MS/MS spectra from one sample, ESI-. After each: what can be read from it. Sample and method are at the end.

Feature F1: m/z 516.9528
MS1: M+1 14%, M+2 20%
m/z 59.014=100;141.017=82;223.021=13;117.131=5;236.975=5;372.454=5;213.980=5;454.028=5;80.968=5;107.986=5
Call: Probably not a sample metabolite as such: salt cluster ion, C10H18O14PNa2K2-. Estimated probability 0.90. RT = 1.4 min Collision energy 40.

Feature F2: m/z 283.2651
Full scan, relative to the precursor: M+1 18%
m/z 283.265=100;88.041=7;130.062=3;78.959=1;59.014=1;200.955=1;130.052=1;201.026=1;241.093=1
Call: Composition C18H35O2-; not identified further. RT = 1.4 min Collision energy 40.

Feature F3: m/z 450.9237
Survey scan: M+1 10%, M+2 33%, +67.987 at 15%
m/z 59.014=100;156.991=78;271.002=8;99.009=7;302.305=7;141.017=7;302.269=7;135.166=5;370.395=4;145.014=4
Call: Formula: undetermined. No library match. RT = 1.4 min Collision energy 40.

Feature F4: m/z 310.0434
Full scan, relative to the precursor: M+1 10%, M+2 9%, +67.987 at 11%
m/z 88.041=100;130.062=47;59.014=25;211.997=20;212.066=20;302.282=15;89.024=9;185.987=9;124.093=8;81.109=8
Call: Losses from the precursor: H3PO4 to 212.066. Formula: undetermined. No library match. RT = 1.4 min Collision energy 40.

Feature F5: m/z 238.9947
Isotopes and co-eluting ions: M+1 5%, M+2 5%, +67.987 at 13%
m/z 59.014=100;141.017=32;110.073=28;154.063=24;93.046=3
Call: Probably not a sample metabolite as such: salt cluster ion, C4H9O8PNa-. Estimated probability 0.93. RT = 1.4 min Collision energy 40.

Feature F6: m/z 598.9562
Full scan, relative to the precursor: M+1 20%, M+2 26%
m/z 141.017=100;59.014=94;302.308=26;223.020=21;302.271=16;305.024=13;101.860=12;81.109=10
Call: Probably not a sample metabolite as such: salt cluster ion, C12H21O16PNa3K2-. A better scan would help confirm this. Estimated probability 0.82. RT = 1.4 min Collision energy 40.

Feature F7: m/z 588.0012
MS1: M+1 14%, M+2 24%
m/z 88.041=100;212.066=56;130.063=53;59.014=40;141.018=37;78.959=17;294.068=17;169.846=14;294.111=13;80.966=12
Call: Formula: undetermined. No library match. RT = 1.4 min Collision energy 40.

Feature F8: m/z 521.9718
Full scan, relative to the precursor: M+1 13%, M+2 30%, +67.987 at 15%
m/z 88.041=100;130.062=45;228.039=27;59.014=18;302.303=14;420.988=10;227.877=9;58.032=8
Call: Formula: undetermined. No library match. RT = 1.4 min Collision energy 40.

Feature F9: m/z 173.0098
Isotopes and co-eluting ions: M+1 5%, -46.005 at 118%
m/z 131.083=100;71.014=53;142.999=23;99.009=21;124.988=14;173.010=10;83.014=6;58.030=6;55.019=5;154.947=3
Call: Composition C6H5O6-; not identified further. A better scan would help confirm this. Estimated probability 0.98. RT = 1.4 min Collision energy 40.
Fragment ions: 55.019 C3H3O-; 71.014 C3H3O2-; 83.014 C4H3O2- (C2H2O4 lost); 99.009 C4H3O3- (C2H2O3 lost); 142.999 C5H3O5- (CH2O lost); 173.010 precursor

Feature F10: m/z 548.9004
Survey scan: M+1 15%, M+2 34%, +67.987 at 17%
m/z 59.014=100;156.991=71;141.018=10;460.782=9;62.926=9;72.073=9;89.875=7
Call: Probably not a sample metabolite as such: salt cluster ion, C6H12O18P2Na5-. Estimated probability 0.90. RT = 1.4 min Collision energy 40.

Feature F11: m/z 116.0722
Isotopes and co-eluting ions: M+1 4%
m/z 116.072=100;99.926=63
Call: Tentative composition C5H10NO2-. A better scan would help confirm this. RT = 1.4 min Collision energy 40.

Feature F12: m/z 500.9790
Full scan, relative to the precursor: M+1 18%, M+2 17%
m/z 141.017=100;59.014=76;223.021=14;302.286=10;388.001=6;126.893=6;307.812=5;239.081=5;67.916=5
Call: Probably not a sample metabolite as such: salt cluster ion, C12H18O12Na3K2-. Estimated probability 0.81. RT = 1.4 min Collision energy 40.

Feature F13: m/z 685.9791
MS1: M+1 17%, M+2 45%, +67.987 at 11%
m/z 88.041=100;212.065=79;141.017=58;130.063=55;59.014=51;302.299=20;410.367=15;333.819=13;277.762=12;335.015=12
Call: Formula: undetermined. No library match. RT = 1.4 min Collision energy 40.

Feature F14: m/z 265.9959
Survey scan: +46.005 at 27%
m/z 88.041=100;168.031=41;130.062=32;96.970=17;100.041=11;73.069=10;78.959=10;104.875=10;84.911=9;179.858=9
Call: Formula: undetermined. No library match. RT = 1.4 min Collision energy 40.

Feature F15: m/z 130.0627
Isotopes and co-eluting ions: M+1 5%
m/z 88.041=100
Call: Ion C4H8N3O2-, likely [M-H]- of C4H9N3O2; structure open. Estimated probability 0.81. RT = 1.4 min Collision energy 40.
Fragment ions: 88.041 C3H6NO2- (CH2N2 lost)
Chance of each structure for C4H9N3O2 [M-H]-: Creatine, CN(CC(=O)O)C(=N)N: 14%; none of these: 86%

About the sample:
Species: Mus musculus
Acquired on: Thermo Q Exactive HF hybrid Orbitrap
Run details: material: anterior cingulate cortex; genotype: Shank3b knockout; chromatography: Reversed phase; Thermo Hypersil GOLD aQ (100 x 2.1mm,1.9um)
Title: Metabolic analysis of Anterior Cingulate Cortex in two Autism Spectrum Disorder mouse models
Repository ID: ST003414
